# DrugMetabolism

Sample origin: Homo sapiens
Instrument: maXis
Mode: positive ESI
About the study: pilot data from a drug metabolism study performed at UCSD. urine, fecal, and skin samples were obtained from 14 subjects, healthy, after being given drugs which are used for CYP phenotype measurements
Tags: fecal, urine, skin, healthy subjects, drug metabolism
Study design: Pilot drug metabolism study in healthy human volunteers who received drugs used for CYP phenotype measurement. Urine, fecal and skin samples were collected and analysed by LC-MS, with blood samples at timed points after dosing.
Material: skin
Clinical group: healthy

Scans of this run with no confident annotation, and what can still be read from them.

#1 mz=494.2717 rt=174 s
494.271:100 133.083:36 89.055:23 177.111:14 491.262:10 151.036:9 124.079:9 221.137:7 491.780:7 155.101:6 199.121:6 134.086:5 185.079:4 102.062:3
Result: Ion formula probably C26H40NO8+. This ion alone may not settle the call.

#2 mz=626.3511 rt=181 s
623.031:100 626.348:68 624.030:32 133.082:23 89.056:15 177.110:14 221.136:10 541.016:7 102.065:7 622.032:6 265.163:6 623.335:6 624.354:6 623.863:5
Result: Ion formula probably C32H52NO11+. A better scan would help confirm this. Some main peaks are unassigned, so the spectrum may be mixed.

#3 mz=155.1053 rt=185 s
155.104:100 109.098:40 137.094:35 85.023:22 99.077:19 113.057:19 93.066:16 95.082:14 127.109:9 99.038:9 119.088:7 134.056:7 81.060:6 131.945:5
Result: Composition C9H15O2+; not identified further. A better scan would help confirm this.

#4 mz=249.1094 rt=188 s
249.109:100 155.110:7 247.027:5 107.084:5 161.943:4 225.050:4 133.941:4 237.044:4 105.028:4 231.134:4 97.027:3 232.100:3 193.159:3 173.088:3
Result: Ion formula probably C12H18NaO4+. This ion alone may not settle the call.

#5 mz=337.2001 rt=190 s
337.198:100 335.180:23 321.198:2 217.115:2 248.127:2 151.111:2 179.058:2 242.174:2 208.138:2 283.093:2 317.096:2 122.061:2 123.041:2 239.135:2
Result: Formula: undetermined. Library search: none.

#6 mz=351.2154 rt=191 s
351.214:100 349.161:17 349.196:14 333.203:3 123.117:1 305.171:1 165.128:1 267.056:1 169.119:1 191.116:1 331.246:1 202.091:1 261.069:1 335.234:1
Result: Ion formula probably C18H32NaO5+. A better scan would help confirm this.

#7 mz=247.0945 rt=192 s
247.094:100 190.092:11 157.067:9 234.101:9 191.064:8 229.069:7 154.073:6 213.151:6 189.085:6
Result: Ion formula probably C12H16NaO4+. A better scan would help confirm this.

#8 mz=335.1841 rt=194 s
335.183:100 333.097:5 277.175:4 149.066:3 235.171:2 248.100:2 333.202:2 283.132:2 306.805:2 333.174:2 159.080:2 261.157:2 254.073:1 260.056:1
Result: Ion formula probably C17H28NaO5+. This ion alone may not settle the call.

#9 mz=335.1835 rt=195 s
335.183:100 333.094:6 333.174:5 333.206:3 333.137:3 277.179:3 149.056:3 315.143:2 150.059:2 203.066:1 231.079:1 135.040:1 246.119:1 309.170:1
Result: Ion formula probably C17H28NaO5+. This ion alone may not settle the call.

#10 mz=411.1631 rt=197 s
411.162:100[C18H28NaO9+ (precursor)] 351.141:26[C16H24NaO7+ (C2H4O2 lost)] 409.246:9 291.115:8 149.094:6 409.178:4 352.147:3 231.098:3[C12H16NaO3+ (C6H12O6 lost)] 131.085:3[C10H11+] 137.092:3[C7H14NaO+] 267.154:3[C13H24NaO4+ (C5H4O5 lost)] 391.212:2 409.107:2 207.145:2
Result: Ion formula probably C18H28NaO9+. A better scan would help confirm this. (p = 0.75)

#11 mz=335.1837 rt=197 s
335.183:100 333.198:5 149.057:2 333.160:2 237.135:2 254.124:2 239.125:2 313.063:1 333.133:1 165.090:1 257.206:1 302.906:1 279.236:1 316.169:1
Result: Ion formula probably C17H28NaO5+. This ion alone may not settle the call.

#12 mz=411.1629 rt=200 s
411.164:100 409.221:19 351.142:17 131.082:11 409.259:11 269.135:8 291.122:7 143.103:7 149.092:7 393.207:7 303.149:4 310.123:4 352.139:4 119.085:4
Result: Ion formula probably C18H28NaO9+. A better scan would help confirm this.

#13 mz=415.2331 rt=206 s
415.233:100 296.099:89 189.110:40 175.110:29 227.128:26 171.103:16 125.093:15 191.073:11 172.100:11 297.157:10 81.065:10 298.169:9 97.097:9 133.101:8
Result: Composition C21H35O8+; not identified further. A better scan would help confirm this.

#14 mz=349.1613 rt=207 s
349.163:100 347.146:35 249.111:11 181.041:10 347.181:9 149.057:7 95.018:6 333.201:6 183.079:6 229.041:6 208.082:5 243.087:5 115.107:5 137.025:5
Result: Formula: undetermined. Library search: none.

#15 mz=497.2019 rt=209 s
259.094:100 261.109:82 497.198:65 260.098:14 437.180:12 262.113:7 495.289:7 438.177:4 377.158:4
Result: Ion formula probably C22H34NaO11+. A better scan would help confirm this. (p = 0.71)

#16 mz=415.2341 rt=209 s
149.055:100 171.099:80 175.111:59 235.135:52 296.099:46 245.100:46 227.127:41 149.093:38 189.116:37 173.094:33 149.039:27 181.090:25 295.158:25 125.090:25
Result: Composition C21H35O8+; not identified further. A better scan would help confirm this.

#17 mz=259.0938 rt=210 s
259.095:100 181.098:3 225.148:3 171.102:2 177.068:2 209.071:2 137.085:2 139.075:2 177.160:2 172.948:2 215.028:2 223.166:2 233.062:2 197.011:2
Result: Ion formula probably C13H16NaO4+. A better scan would help confirm this.

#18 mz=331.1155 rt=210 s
331.115:100[C18H19O6+ (precursor)] 149.058:10[C9H9O2+ (C9H10O4 lost)] 314.268:3 296.260:2 253.014:1 193.102:1[C15H13+ (C3H6O6 lost)] 204.106:1 281.198:1 253.100:1 90.056:1 132.049:1 294.215:1 295.223:1 230.062:1
Result: Likely formula C18H18O6 ([M+H]+, ion C18H19O6+). A better scan would help confirm this. (p = 0.84).
Possible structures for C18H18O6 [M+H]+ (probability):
  O=C(OCCOOCCOC(=O)c1ccccc1)c1ccccc1 (in silico): 9%
  O=C(OCCOCCOC(=O)c1ccccc1O)c1ccccc1 (in silico): 3%
  not listed: 88%

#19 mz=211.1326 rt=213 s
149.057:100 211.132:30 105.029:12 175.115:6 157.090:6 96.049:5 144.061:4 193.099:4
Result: Composition C12H19O3+; not identified further. A better scan would help confirm this. Some main peaks are unassigned, so the spectrum may be mixed.

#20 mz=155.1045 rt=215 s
109.098:100 137.093:25[C7H14NaO+ (H2O lost)] 144.024:10 95.082:7 110.106:7 112.860:6 96.047:6 96.992:6 145.058:6 153.051:6 93.064:5
Result: Ion formula probably C7H16NaO2+. A better scan would help confirm this. (p = 0.69)

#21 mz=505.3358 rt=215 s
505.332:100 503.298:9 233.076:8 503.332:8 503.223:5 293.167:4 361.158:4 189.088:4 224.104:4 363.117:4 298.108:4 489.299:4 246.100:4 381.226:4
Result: Ion formula probably C24H50NaO9+. This ion alone may not settle the call.

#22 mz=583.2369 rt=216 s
583.236:100[C26H40NaO13+ (precursor)] 523.213:13[C24H36NaO11+ (C2H4O2 lost)] 524.221:6 463.197:5[C24H31O9+ (C2H9NaO4 lost)] 581.367:3 580.350:3 403.171:3[C20H28NaO7+ (C6H12O6 lost)] 201.127:3[C14H17O+] 581.298:3 143.081:2 223.100:2 465.199:2[C20H33O12+ (C6H7NaO lost)] 464.197:2 343.153:1[C18H24NaO5+]
Result: Ion formula probably C26H40NaO13+. A better scan would help confirm this. (p = 0.79)

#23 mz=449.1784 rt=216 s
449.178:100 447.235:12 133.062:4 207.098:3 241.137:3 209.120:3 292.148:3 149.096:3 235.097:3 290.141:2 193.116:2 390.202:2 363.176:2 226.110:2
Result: Neutral losses: C3H2O3 to 363.176. Formula: undetermined. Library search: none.

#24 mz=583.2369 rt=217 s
583.235:100[C26H40NaO13+ (precursor)] 523.216:25 463.196:9 524.220:8 581.361:7 580.352:5 403.173:5[C20H28NaO7+ (C6H12O6 lost)] 464.201:4 345.129:4[C17H22NaO6+] 201.123:3[C12H18NaO+] 283.128:3[C16H20NaO3+] 343.139:2[C16H23O8+] 332.105:2 123.038:2
Result: Ion formula probably C26H40NaO13+. A better scan would help confirm this. (p = 0.77)

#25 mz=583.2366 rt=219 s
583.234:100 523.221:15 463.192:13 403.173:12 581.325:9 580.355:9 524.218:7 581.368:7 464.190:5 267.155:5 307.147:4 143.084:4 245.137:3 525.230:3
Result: Ion formula probably C26H40NaO13+. A better scan would help confirm this.

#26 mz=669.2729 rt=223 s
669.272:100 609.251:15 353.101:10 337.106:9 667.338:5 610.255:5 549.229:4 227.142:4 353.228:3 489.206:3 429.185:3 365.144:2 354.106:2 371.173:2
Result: Neutral losses: C2H4O2 to 609.251, C6H12O6 to 489.206. Formula: undetermined. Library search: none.

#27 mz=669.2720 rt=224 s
669.274:100[C30H46NaO15+ (precursor)] 337.105:41 353.101:32 609.252:17 354.102:7 610.256:7 549.225:6 338.109:6 489.212:4 429.194:4[C17H33O12+] 611.252:3 227.143:3[C16H19O+] 355.104:2 550.235:2
Result: Ion formula probably C30H46NaO15+. (p = 0.69)

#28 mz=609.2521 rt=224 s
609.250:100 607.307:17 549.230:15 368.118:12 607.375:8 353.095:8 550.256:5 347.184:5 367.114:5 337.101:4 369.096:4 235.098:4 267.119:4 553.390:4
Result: Ion formula probably C28H42NaO13+. A better scan would help confirm this.

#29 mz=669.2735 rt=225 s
669.273:100[C30H46NaO15+ (precursor)] 337.105:26 353.100:24 609.250:18[C28H42NaO13+ (C2H4O2 lost)] 549.227:9 354.103:8 610.253:7 338.110:4 429.190:4 337.193:3 490.222:3 667.360:3 489.210:3[C24H34NaO9+ (C6H12O6 lost)] 287.167:2
Result: Ion formula probably C30H46NaO15+. (p = 0.69)
